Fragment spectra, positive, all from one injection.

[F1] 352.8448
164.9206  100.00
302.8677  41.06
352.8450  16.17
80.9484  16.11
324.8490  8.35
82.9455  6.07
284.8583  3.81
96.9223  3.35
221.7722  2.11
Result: Likely inorganic or metal-containing ion. Estimated probability 0.80. Eluted at 0.7 min.

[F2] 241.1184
209.0921  100.00 "C10H13N2O3+ loss of CH4O"
192.0653  39.11 "C10H10NO3+ loss of CH7NO"
166.0855  23.72
164.0703  22.74 "C9H10NO2+ loss of C2H7NO2"
241.1208  22.18 "C11H17N2O4+ precursor"
181.0978  21.36 "C9H13N2O2+ loss of C2H4O2"
138.0909  11.69 "C8H12NO+"
136.0754  10.42 "C8H10NO+"
111.0807  9.78 "C7H11O+"
196.0964  9.05 "C10H14NO3+ loss of CH3NO"
149.0600  8.95 "C9H9O2+ loss of C2H8N2O2"
163.0750  8.90 "C10H11O2+ loss of CH6N2O2"
122.0600  8.67 "C7H8NO+"
107.0854  8.42 "C8H11+"
Result: C11H17N2O4+; most likely C11H16N2O4 as [M+H]+. No structure assigned. Estimated probability 0.84. Eluted at 2.4 min.

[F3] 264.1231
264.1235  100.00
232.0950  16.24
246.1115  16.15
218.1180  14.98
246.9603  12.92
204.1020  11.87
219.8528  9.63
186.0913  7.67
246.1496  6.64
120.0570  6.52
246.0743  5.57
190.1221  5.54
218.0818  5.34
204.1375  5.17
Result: Ion formula C14H18NO4+; adduct and structure open. Eluted at 1.8 min.

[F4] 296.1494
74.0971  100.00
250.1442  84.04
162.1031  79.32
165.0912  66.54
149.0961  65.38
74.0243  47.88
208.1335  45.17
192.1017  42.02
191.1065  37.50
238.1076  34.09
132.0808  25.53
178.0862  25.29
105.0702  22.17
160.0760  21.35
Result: Neutral losses: CH2O2 to 250.1442. Low-mass fragments fit 162.1031 C9H12N3+, 149.0961 C10H13O+, 132.0808 C9H10N+, 105.0702 C8H9+, 74.0971 C4H12N+, 74.0243 C2H4NO2+. Formula: undetermined. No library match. Eluted at 2.4 min.

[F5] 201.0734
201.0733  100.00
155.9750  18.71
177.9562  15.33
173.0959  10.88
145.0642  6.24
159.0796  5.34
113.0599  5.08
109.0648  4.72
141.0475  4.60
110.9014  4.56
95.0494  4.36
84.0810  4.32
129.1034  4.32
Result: Likely inorganic or metal-containing ion. This scan alone may not settle the call. Estimated probability 0.78. Eluted at 1.6 min.

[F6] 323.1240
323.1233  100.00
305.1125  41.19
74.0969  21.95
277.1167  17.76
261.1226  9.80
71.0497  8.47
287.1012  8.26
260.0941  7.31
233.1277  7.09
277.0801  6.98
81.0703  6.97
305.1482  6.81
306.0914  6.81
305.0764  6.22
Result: Tentative composition C15H19N2O6+. This scan alone may not settle the call. Eluted at 1.3 min.

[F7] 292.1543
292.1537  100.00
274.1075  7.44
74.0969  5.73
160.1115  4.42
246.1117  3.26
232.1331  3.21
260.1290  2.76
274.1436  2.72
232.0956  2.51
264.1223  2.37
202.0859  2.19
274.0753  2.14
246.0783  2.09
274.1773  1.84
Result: Ion formula C16H22NO4+; adduct and structure open. This scan alone may not settle the call. Eluted at 2.4 min.

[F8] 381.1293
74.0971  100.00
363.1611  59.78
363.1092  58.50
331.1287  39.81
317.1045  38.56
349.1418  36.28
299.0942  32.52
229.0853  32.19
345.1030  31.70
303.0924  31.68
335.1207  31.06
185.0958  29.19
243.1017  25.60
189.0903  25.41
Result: Low-mass fragments fit 74.0971 C4H12N+. Formula: undetermined. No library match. Eluted at 2.4 min.

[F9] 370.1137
74.0970  100.00 "C4H12N+"
218.9957  20.03
352.1030  17.61 "C16H18NO8+ loss of H2O"
219.0216  14.23
324.1081  12.94 "C15H18NO7+ loss of CH2O2"
306.0988  11.53 "C15H16NO6+ loss of CH2O2 + H2O"
288.0871  11.04 "C15H14NO5+ loss of CH6O4"
57.0705  10.90 "C4H9+"
262.1078  7.76 "C14H16NO4+"
232.0952  7.71
131.0860  7.60 "C10H11+"
152.0698  7.50
70.0658  7.03 "C4H8N+"
109.0648  6.77 "C7H9O+"
Result: C16H20NO9+; most likely C16H19NO9 as [M+H]+. No structure assigned. This scan alone may not settle the call. Estimated probability 0.71. Eluted at 1.9 min.

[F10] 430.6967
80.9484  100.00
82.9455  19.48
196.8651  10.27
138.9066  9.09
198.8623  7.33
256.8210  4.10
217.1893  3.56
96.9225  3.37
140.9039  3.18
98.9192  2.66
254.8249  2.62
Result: Likely inorganic or metal-containing ion. Estimated probability 0.80. Eluted at 0.7 min.

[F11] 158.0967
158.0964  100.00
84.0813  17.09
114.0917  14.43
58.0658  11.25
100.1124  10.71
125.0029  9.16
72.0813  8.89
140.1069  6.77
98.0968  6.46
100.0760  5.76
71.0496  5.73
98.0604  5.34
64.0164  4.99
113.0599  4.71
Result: Formula: undetermined. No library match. Eluted at 0.8 min.

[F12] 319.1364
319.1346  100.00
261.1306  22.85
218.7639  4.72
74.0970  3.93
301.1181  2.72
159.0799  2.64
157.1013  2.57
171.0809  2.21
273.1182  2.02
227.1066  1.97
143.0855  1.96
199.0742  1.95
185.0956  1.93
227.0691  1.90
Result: Low-mass fragments fit 157.1013 C12H13+, 143.0855 C11H11+, 74.0970 C4H12N+. Formula: undetermined. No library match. Eluted at 2.3 min.

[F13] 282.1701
282.1710  100.00 "C15H24NO4+ precursor"
74.0970  28.71 "C4H12N+"
264.1240  5.25
222.1492  3.66 "C13H20NO2+ loss of C2H4O2"
208.1340  3.54 "C12H18NO2+ loss of C3H6O2"
264.1610  3.07 "C15H22NO3+ loss of H2O"
246.0772  2.96
57.0706  2.94 "C4H9+"
194.1179  2.62 "C11H16NO2+ loss of C4H8O2"
264.0935  2.16
176.0707  2.11
178.0866  1.80 "C10H12NO2+"
236.1289  1.65 "C13H18NO3+ loss of C2H6O"
176.1071  1.60 "C11H14NO+"
Result: C15H24NO4+; most likely C15H23NO4 as [M+H]+. No structure assigned. Estimated probability 0.76. Eluted at 1.4 min.

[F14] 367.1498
164.0705  100.00 "C9H10NO2+"
86.0970  92.24 "C5H12N+"
74.0972  85.94 "C4H12N+"
99.0920  83.31 "C5H11N2+"
335.1225  64.67
349.1404  63.26 "C17H21N2O6+ loss of H2O"
233.1299  52.17 "C13H17N2O2+"
321.1028  43.92
159.0806  40.65 "C11H11O+"
187.0753  37.96 "C12H11O2+"
303.1290  37.84
141.1132  36.19
175.0755  35.88 "C11H11O2+"
229.0872  35.73 "C14H13O3+"
Result: Tentative composition C17H23N2O7+. Estimated probability 0.53. Eluted at 2.6 min.

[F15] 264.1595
264.1595  100.00 "C15H22NO3+ precursor"
196.0970  18.82 "C10H14NO3+ loss of C5H8"
144.0653  7.11 "C6H10NO3+"
246.1130  4.94
218.1178  3.99 "C13H16NO2+ loss of C2H6O"
204.1017  3.98 "C12H14NO2+ loss of C3H8O"
181.1464  3.51
221.9614  3.42
236.0907  2.75
190.0860  2.45 "C11H12NO2+ loss of C4H10O"
180.1379  2.38 "C11H18NO+ loss of C4H4O2"
111.0443  2.18 "C6H7O2+"
178.0869  2.15 "C10H12NO2+ loss of C5H10O"
218.0798  2.15
Result: Tentative composition C15H22NO3+. Estimated probability 0.80. Eluted at 1.1 min.

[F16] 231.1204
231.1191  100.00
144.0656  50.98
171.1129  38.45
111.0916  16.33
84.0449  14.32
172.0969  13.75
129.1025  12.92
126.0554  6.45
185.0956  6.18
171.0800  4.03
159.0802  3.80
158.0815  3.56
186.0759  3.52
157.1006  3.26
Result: Low-mass fragments fit 172.0969 C8H14NO3+, 171.1129 C8H15N2O2+, 158.0815 C7H12NO3+, 129.1025 C6H13N2O+, 111.0916 C6H11N2+, 84.0449 C4H6NO+. Formula: undetermined. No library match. Eluted at 1.8 min.

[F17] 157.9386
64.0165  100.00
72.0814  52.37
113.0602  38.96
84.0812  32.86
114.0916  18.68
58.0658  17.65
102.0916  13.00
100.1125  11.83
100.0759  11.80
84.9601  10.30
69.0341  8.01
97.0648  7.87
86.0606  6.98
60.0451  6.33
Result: Formula: undetermined. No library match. Eluted at 0.7 min.

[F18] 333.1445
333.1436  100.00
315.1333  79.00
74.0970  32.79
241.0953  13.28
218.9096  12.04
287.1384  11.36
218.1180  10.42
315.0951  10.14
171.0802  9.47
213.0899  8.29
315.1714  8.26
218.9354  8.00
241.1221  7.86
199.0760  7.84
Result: Tentative composition C17H21N2O5+. Eluted at 2.2 min.

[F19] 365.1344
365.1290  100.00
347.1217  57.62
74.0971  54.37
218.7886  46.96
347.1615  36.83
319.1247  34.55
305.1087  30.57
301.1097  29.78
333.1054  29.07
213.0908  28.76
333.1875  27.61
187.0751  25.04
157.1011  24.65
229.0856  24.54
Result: Tentative composition C17H21N2O7+. Another ion of the same compound would help confirm this. Eluted at 2.4 min.

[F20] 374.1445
74.0970  100.00 "C4H12N+"
57.0706  10.55 "C4H9+"
339.1071  6.54
275.0896  5.53
311.1122  4.81
175.0755  4.69 "C11H11O2+"
231.1016  4.43 "C14H15O3+"
293.1007  4.40
311.0725  4.20
303.0863  3.87
189.0904  3.82
159.9032  3.69
247.0961  3.52
85.0290  3.31
Result: Tentative composition C16H24NO9+. This scan alone may not settle the call. Estimated probability 0.78. Eluted at 2.2 min.

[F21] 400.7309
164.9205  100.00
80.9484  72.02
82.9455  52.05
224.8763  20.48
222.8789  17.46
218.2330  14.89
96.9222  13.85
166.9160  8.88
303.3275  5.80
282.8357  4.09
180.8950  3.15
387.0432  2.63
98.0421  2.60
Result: Likely inorganic or metal-containing ion. Estimated probability 0.80. Eluted at 0.7 min.

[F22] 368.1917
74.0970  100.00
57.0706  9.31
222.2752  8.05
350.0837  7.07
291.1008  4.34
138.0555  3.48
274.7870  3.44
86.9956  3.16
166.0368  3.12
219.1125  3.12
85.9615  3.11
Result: Low-mass fragments fit 74.0970 C4H12N+. Tentative formulas, best first: C15H30NO9+ 0.43. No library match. Eluted at 1.2 min.

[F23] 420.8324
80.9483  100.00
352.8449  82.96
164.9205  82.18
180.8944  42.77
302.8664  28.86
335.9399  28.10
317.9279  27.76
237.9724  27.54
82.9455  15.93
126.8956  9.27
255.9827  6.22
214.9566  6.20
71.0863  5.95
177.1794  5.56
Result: Likely inorganic or metal-containing ion. Estimated probability 0.80. Eluted at 0.7 min.

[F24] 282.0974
282.0967  100.00 "C13H16NO6+ precursor"
264.0870  75.47 "C13H14NO5+ loss of H2O"
264.1230  44.07
250.1078  39.64
190.0859  38.05 "C11H12NO2+ loss of C2H4O4"
218.0816  30.81 "C12H12NO3+ loss of CH2O2 + H2O"
204.1023  27.28 "C12H14NO2+ loss of CH2O4"
222.0758  21.68 "C11H12NO4+ loss of C2H4O2"
236.0925  21.61 "C12H14NO4+ loss of CH2O2"
232.0969  20.58
162.0914  19.68 "C10H12NO+"
246.0759  19.07 "C13H12NO4+ loss of 2 H2O"
236.1274  14.54
222.1125  14.08
Result: C13H16NO6+; most likely C13H15NO6 as [M+H]+. No structure assigned. Estimated probability 0.75. Eluted at 2.4 min.

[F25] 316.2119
102.0917  100.00 "C5H12NO+"
123.1171  23.03 "C9H15+"
74.0970  9.55 "C4H12N+"
81.0704  8.03 "C6H9+"
62.0606  6.96 "C2H8NO+"
84.0815  5.03 "C5H10N+"
128.1071  5.02 "C7H14NO+"
115.0391  4.65 "C5H7O3+"
Result: C16H30NO5+; most likely C16H29NO5 as [M+H]+. No structure assigned. Estimated probability 0.88. Eluted at 2.1 min.
Candidates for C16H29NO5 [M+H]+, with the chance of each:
COC(=O)CCC(=O)OCCN1C(C)(C)CC(O)CC1(C)C 11%
CC1(C)CC(OC(=O)CCCC(=O)O)CC(C)(C)N1CCO (in silico) 3%
COC(=O)CCC(=O)OC1CC(C)(C)N(CCO)C(C)(C)C1 (in silico) 3%
not listed 83%

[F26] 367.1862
367.1884  100.00 "C18H27N2O6+ precursor"
233.1288  24.89 "C13H17N2O2+"
164.0705  14.89 "C9H10NO2+"
74.0970  14.22 "C4H12N+"
86.0971  14.00 "C5H12N+"
99.0919  13.99 "C5H11N2+"
349.1399  12.73
335.1207  8.24
349.0983  6.24
229.0875  6.22
303.1273  6.20
215.1076  6.03 "C14H15O2+"
196.0976  5.98 "C10H14NO3+"
275.0943  5.94
Result: Tentative composition C18H27N2O6+. Estimated probability 0.56. Eluted at 2.6 min.

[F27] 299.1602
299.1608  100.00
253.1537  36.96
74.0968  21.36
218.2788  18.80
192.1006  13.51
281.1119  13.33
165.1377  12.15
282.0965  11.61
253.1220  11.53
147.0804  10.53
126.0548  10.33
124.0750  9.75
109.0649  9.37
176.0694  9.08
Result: Tentative composition C14H23N2O5+. This scan alone may not settle the call. Eluted at 1.7 min.

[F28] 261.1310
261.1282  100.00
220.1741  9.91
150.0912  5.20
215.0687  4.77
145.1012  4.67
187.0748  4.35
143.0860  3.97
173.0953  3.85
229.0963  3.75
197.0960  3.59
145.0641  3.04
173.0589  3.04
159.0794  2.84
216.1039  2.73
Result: Low-mass fragments fit 145.1012 C11H13+, 143.0860 C11H11+. Formula: undetermined. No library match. Eluted at 1.8 min.

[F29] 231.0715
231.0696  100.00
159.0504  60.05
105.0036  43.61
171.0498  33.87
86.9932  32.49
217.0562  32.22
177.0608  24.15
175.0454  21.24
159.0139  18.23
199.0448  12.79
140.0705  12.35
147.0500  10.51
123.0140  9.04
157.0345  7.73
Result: Neutral losses: CH4O to 199.0448, C2H4O2 to 171.0498. Formula: undetermined. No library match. Eluted at 1.1 min.

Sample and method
Source given for the study: environmental samples
Instrument: Q Exactive
Setting: CTD cast seawater
Method: LC-MS/MS positive mode, Q Exactive
Material: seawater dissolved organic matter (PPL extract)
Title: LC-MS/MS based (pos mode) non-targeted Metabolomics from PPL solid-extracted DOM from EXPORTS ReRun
